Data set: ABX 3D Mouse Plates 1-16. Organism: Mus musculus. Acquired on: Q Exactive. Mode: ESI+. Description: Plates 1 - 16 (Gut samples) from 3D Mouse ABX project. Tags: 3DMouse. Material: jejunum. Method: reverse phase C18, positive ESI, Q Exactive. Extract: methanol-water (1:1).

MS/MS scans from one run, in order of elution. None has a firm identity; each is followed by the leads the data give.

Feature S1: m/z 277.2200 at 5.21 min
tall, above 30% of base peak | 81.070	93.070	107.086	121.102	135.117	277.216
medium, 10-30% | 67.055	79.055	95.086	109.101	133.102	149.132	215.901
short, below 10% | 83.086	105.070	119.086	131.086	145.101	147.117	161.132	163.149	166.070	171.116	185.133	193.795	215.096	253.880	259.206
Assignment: By mass alone: 67.055 C5H7+. Formula candidates: C15H33O2S+ (score 0.15, explains 86%). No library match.

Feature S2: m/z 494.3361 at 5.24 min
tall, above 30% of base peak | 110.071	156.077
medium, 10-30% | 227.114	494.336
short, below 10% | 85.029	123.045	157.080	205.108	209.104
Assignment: [M+H]+ of C25H43N5O5; a weak lead is CCCCCCCCCCCCCC(=O)NCC(=O)NC(C)C(=O)NC(Cc1cnc[nH]1)C(=O)O or something close to it.
Possible structures for C25H43N5O5 [M+H]+ (probability): CCCCCCCCCCCCCC(=O)NCC(=O)NC(C)C(=O)NC(Cc1cnc[nH]1)C(=O)O: 65%; something else: 35%
Peak assignments: 494.336 C25H44N5O5+ precursor; 227.114 C9H15N4O3+; 209.104 C9H13N4O2+; 156.077 C6H10N3O2+; 110.071 C5H8N3+; 85.029 C4H5O2+

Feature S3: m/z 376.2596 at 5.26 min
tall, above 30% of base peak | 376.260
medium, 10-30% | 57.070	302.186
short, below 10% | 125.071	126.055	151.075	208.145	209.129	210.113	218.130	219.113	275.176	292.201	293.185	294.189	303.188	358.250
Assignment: [M+H]+ of C21H33N3O3, probably CC(C)(C)C(=O)Nc1cc(NC(=O)C(C)(C)C)cc(NC(=O)C(C)(C)C)c1.
Possible structures for C21H33N3O3 [M+H]+ (probability): CC(C)(C)C(=O)Nc1cc(NC(=O)C(C)(C)C)cc(NC(=O)C(C)(C)C)c1: 75%; something else: 25%
Peak assignments: 376.260 C21H34N3O3+ precursor; 358.250 C21H32N3O2+ (H2O lost); 302.186 C17H24N3O2+ (C4H10O lost); 293.185 C16H25N2O3+ (C5H9N lost); 292.201 C16H26N3O2+ (C5H8O lost); 275.176 C16H23N2O2+; 219.113 C12H15N2O2+; 218.130 C14H18O2+•; 210.113 C11H16NO3+; 209.129 C11H17N2O2+; 151.075 C9H11O2+; 126.055 C6H8NO2+; 125.071 C6H9N2O+; 57.070 C4H9+

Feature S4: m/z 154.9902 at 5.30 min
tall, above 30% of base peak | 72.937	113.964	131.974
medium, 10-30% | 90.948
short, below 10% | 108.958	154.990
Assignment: Likely inorganic or metal-containing ion.

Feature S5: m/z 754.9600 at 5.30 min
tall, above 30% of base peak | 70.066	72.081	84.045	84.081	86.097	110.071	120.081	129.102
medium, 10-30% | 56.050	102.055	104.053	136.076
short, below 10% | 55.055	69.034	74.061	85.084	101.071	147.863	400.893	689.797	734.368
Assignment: By mass alone: 120.081 C8H10N+, 110.071 C5H8N3+, 102.055 C4H8NO2+, 101.071 C4H9N2O+, 86.097 C5H12N+, 84.081 C5H10N+, 84.045 C4H6NO+, 74.061 C3H8NO+, 72.081 C4H10N+, 70.066 C4H8N+, 56.050 C3H6N+. No formula scored well. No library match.

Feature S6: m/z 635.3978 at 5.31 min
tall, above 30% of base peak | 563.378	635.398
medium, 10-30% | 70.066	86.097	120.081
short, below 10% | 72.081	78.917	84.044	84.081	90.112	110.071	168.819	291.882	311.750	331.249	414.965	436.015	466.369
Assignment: By mass alone: 120.081 C8H10N+, 110.071 C5H8N3+, 86.097 C5H12N+, 84.081 C5H10N+, 84.044 C4H6NO+, 72.081 C4H10N+, 70.066 C4H8N+. No formula scored well. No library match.

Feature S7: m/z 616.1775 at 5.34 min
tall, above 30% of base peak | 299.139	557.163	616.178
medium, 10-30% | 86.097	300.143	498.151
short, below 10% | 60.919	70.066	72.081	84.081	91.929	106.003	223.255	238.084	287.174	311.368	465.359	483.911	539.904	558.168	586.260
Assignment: By mass alone: 86.097 C5H12N+, 84.081 C5H10N+, 72.081 C4H10N+, 70.066 C4H8N+. Formula candidates: C28H30N3O13+ (score 0.21, explains 68%). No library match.

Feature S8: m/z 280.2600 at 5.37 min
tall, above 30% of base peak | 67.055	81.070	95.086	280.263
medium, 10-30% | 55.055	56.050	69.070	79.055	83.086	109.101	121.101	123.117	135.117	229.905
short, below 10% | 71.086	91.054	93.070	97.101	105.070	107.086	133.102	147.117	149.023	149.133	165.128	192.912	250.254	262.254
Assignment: By mass alone: 79.055 C6H7+, 71.086 C5H11+, 69.070 C5H9+, 67.055 C5H7+, 56.050 C3H6N+, 55.055 C4H7+. No formula scored well. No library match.

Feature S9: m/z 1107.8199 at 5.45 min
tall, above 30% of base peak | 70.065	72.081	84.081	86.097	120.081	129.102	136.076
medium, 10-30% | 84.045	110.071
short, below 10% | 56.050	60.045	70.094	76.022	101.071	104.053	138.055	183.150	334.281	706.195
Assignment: By mass alone: 136.076 C8H10NO+, 120.081 C8H10N+, 110.071 C5H8N3+, 101.071 C4H9N2O+, 86.097 C5H12N+, 84.081 C5H10N+, 84.045 C4H6NO+, 72.081 C4H10N+, 70.065 C4H8N+, 60.045 C2H6NO+, 56.050 C3H6N+. No formula scored well. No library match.

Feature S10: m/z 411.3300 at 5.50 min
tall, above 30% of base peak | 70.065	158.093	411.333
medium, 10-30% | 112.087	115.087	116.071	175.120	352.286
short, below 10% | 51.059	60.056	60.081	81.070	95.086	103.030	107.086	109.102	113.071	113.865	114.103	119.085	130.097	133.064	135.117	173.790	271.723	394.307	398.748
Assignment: By mass alone: 158.093 C6H12N3O2+, 135.117 C10H15+, 119.085 C9H11+, 116.071 C5H10NO2+, 115.087 C5H11N2O+, 113.071 C5H9N2O+, 112.087 C5H10N3+, 109.102 C8H13+, 107.086 C8H11+, 95.086 C7H11+, 81.070 C6H9+, 70.065 C4H8N+. No formula scored well. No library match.

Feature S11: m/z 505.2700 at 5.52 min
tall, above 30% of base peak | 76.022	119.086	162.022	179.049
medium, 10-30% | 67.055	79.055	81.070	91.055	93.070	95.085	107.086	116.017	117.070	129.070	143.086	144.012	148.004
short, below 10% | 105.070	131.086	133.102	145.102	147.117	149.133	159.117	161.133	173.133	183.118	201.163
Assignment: Tentative composition C27H41N2O5S+.
Peak assignments: 201.163 C15H21+; 183.118 C14H15+; 173.133 C13H17+; 162.022 C5H8NO3S+; 161.133 C12H17+; 159.117 C12H15+; 149.133 C11H17+; 147.117 C11H15+; 145.102 C11H13+; 144.012 C5H6NO2S+; 143.086 C11H11+; 133.102 C10H13+; 131.086 C10H11+; 129.070 C10H9+; 119.086 C9H11+; 117.070 C9H9+; 116.017 C4H6NOS+; 107.086 C8H11+; 105.070 C8H9+; 95.085 C7H11+; 93.070 C7H9+; 91.055 C7H7+; 81.070 C6H9+; 79.055 C6H7+; 76.022 C2H6NS+; 67.055 C5H7+

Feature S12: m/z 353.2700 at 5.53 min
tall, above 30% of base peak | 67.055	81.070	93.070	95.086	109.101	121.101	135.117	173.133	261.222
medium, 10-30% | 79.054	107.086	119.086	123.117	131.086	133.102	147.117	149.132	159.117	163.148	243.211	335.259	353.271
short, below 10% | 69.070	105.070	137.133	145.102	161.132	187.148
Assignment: Tentatively the lipid MG 18:3 (C21H36O4, [M+H]+).
Peak assignments: 353.271 C21H37O4+ precursor; 335.259 C21H35O3+ (H2O lost); 261.222 C18H29O+ (C3H8O3 lost); 243.211 C18H27+; 187.148 C14H19+; 173.133 C13H17+; 163.148 C12H19+; 161.132 C12H17+; 159.117 C12H15+; 149.132 C11H17+; 147.117 C11H15+; 145.102 C11H13+; 137.133 C10H17+; 135.117 C10H15+; 133.102 C10H13+; 131.086 C10H11+; 123.117 C9H15+; 121.101 C9H13+; 119.086 C9H11+; 109.101 C8H13+; 107.086 C8H11+; 105.070 C8H9+; 95.086 C7H11+; 93.070 C7H9+; 81.070 C6H9+; 79.054 C6H7+; 69.070 C5H9+; 67.055 C5H7+

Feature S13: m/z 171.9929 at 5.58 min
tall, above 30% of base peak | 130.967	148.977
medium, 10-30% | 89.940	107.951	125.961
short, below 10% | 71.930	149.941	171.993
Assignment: Likely inorganic or metal-containing ion.

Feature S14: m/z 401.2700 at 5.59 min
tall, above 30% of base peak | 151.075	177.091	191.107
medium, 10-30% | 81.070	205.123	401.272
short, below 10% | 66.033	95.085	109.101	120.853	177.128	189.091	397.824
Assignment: [M+H]+ of C25H36O4; a weak lead is 11'-carboxy-gamma-tocotrienol, CC(=CCCC1(C)CCc2cc(O)c(C)c(C)c2O1)CCC=C(C)CCC(=O)O or something close to it. Likely class: Prenol lipids.
Possible structures for C25H36O4 [M+H]+ (probability): 11'-carboxy-gamma-tocotrienol, CC(=CCCC1(C)CCc2cc(O)c(C)c(C)c2O1)CCC=C(C)CCC(=O)O: 34%; something else: 66%
Peak assignments: 401.272 C25H37O4+ precursor; 205.123 C13H17O2+; 191.107 C12H15O2+; 189.091 C12H13O2+; 177.128 C12H17O+; 177.091 C11H13O2+; 151.075 C9H11O2+; 109.101 C8H13+; 95.085 C7H11+; 81.070 C6H9+

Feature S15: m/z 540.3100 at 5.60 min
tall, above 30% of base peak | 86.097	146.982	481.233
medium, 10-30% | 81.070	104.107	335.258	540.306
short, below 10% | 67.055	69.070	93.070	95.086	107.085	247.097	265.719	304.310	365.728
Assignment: By mass alone: 104.107 C5H14NO+, 95.086 C7H11+, 93.070 C7H9+, 86.097 C5H12N+, 81.070 C6H9+, 67.055 C5H7+. No formula scored well. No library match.

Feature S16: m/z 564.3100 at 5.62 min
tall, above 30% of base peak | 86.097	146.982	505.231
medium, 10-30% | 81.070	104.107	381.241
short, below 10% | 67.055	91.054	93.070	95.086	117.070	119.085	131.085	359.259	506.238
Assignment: By mass alone: 104.107 C5H14NO+, 93.070 C7H9+, 86.097 C5H12N+, 81.070 C6H9+. No formula scored well. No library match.

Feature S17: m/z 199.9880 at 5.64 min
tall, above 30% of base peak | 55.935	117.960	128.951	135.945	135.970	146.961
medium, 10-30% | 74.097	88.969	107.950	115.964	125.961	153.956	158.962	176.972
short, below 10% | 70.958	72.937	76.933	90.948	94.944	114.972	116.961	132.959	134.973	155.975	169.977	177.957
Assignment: Likely inorganic or metal-containing ion.

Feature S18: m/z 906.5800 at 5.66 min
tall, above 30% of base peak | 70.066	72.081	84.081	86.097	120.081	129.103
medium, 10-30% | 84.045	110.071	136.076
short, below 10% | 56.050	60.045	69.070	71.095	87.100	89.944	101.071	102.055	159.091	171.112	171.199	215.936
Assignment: By mass alone: 136.076 C8H10NO+, 120.081 C8H10N+, 110.071 C5H8N3+, 102.055 C4H8NO2+, 101.071 C4H9N2O+, 86.097 C5H12N+, 84.081 C5H10N+, 84.045 C4H6NO+, 72.081 C4H10N+, 70.066 C4H8N+. No formula scored well. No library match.

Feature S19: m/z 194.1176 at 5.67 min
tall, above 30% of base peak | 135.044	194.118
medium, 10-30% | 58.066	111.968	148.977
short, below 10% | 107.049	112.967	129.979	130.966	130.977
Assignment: Likely formula C11H16NO2 ([M]+, ion C11H16NO2+).
Possible structures for C11H16NO2 [M]+ (probability): (4-carboxyphenyl)methyl-trimethylazanium, C[N+](C)(C)Cc1ccc(C(=O)O)cc1: 51%; something else: 49%
Peak assignments: 194.118 C11H16NO2+ precursor; 135.044 C8H7O2+ (C3H9N lost); 107.049 C7H7O+ (C4H9NO lost); 58.066 C3H8N+
